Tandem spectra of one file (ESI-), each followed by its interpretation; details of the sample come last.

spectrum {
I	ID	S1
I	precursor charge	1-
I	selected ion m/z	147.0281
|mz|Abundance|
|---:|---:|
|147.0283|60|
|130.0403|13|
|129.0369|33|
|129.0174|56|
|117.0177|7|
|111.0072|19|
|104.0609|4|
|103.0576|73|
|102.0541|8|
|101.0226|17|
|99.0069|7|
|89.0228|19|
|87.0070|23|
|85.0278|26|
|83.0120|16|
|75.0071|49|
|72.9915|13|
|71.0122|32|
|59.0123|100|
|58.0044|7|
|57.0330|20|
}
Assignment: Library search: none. Formula: undetermined. Precursor loses H2O to 129.0174, 2 H2O to 111.0072, CH2O2 to 101.0226, C2H4O2 to 87.0070. It comes off at 8.3 min. Collision energy 35.

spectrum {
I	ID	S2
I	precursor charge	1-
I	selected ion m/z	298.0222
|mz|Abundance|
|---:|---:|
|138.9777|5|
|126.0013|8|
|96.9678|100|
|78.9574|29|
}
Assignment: Likely inorganic or metal-containing ion. It comes off at 8.5 min. Collision energy 35.

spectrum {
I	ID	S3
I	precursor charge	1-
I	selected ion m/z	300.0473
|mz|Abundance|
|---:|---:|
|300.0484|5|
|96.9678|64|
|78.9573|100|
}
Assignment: Composition C8H15NO9P-; not identified further. A better scan would help confirm this. Some main peaks are unassigned, so the spectrum may be mixed. It comes off at 8.1 min. Collision energy 35.

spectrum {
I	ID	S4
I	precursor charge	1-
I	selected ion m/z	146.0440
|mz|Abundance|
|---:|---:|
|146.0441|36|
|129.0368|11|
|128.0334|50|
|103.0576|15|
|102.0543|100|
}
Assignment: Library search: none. Formula: undetermined. Precursor loses H2O to 128.0334, CO2 to 102.0543. It comes off at 8.0 min. Collision energy 35.

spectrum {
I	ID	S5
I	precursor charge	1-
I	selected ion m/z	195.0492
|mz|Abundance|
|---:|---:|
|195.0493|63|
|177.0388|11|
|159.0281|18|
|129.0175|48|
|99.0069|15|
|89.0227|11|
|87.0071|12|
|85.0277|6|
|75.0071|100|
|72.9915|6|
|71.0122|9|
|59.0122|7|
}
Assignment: Ion formula probably C6H11O7-. A better scan would help confirm this. Some main peaks are unassigned, so the spectrum may be mixed. It comes off at 8.0 min. Collision energy 35.

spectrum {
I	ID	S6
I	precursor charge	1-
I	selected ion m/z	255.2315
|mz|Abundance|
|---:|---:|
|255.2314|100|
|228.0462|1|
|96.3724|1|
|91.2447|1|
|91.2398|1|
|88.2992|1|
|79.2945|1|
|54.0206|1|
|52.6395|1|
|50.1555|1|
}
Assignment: Ion formula probably C16H31O2-. A better scan would help confirm this. It comes off at 8.1 min. Collision energy 35.

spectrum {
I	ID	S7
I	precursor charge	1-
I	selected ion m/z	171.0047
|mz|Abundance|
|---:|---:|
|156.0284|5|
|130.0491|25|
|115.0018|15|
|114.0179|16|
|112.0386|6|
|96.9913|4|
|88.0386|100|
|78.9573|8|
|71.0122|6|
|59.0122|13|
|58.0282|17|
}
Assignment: Composition C3H8O6P-; not identified further. A better scan would help confirm this. It comes off at 8.2 min. Collision energy 35.

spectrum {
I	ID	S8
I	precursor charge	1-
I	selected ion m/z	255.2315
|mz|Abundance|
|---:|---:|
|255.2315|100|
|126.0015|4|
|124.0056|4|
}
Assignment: Ion formula probably C16H31O2-. A better scan would help confirm this. It comes off at 8.5 min. Collision energy 35.

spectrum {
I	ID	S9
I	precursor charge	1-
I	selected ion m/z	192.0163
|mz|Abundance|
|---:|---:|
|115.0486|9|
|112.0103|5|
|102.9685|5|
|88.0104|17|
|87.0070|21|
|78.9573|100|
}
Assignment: Composition C4H7N3O4P-; not identified further. Another ion of the same compound would help confirm this. Some main peaks are unassigned, so the spectrum may be mixed. It comes off at 8.6 min. Collision energy 35.

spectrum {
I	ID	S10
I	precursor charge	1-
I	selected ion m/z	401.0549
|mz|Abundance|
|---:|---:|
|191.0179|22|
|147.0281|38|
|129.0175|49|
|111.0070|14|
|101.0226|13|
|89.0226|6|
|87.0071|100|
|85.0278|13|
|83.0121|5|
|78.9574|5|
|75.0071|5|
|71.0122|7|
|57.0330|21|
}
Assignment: Composition C12H17O15-; not identified further. Another ion of the same compound would help confirm this. Some main peaks are unassigned, so the spectrum may be mixed. It comes off at 8.5 min. Collision energy 35.

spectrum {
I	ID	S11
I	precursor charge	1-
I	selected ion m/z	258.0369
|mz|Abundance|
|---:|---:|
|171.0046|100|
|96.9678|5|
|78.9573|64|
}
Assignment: Ion formula probably C6H13NO8P-. A better scan would help confirm this. Some main peaks are unassigned, so the spectrum may be mixed. It comes off at 8.6 min. Collision energy 35.

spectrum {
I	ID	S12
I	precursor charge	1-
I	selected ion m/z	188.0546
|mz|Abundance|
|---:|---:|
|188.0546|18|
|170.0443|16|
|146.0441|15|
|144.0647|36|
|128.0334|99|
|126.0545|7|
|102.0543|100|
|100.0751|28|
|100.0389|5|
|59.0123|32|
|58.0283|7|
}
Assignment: Composition C7H10NO5-; not identified further. A better scan would help confirm this. Some main peaks are unassigned, so the spectrum may be mixed. It comes off at 8.0 min. Collision energy 35.

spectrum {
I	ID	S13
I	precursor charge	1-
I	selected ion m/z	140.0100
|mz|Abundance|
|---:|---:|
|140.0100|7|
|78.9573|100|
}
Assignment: Composition C2H7NO4P-; not identified further. A better scan would help confirm this. Some main peaks are unassigned, so the spectrum may be mixed. It comes off at 8.5 min. Collision energy 35.

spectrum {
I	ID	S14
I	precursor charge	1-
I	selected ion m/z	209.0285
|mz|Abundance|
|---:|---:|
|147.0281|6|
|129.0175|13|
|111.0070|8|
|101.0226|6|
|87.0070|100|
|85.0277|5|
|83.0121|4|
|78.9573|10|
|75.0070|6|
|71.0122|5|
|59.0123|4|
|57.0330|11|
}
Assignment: Ion formula probably C6H9O8-. Another ion of the same compound would help confirm this. Some main peaks are unassigned, so the spectrum may be mixed. It comes off at 8.3 min. Collision energy 35.

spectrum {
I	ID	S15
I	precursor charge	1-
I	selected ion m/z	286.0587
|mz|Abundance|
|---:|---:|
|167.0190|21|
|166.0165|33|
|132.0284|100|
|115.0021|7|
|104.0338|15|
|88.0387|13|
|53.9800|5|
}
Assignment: Ion formula probably C8H16NO8S-. A better scan would help confirm this. It comes off at 8.2 min. Collision energy 35.

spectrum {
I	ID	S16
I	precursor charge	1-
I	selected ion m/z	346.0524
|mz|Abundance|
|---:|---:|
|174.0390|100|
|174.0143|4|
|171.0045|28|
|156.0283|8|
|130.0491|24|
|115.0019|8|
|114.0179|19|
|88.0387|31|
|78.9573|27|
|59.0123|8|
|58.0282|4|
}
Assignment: Composition C10H13N5O7P-; not identified further. A better scan would help confirm this. It comes off at 8.2 min. Collision energy 35.

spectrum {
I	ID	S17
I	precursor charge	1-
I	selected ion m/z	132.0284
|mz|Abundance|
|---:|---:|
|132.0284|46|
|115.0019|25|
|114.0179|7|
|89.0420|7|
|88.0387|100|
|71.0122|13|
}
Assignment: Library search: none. Formula: undetermined. Precursor loses NH3 to 115.0019, CO2 to 88.0387. It comes off at 8.3 min. Collision energy 35.

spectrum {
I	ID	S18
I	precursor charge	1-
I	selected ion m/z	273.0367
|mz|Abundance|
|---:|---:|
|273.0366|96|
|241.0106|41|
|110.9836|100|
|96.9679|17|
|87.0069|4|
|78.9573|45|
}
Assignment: Ion C7H14O9P-, likely [M-H]- of C7H15O9P; structure open. Some main peaks are unassigned, so the spectrum may be mixed. It comes off at 8.4 min. Collision energy 35.

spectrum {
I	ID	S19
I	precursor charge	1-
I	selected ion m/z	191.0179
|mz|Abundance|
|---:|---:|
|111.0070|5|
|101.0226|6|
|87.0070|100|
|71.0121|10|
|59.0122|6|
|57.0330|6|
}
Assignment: Ion C6H7O7-, likely [M-H]- of C6H8O7; structure open. Some main peaks are unassigned, so the spectrum may be mixed. It comes off at 8.3 min. Collision energy 35.

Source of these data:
Source: Mus musculus
Acquired on: Thermo Q Exactive Orbitrap
Study design: Atlas of mouse fetal tissue metabolism from mid to late gestation in normal and diabetic (Akita) pregnancy, using 13C-glucose infusion of dams. Fetal brain and heart and maternal serum were compared across embryonic days and maternal genotype.
Sample metadata: health: normal pregnancy (euglycemic); treatment: 13C-glucose infusion of dam for 3 hours; time: embryonic day 15; genotype: wild type dam; material: fetal brain
Dataset: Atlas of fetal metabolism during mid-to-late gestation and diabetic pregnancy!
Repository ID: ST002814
